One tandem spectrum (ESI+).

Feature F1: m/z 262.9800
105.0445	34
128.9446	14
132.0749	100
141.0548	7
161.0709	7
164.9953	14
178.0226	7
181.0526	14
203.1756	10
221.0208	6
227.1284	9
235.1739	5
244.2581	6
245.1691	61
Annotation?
No confident formula. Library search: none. Retention 62 s.

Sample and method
Species: Homo sapiens
Acquired on: LTQ Velos ETD
Method: LC-MS/MS lipidomics, positive mode
Clinical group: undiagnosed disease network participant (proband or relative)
Material: blood plasma
Title: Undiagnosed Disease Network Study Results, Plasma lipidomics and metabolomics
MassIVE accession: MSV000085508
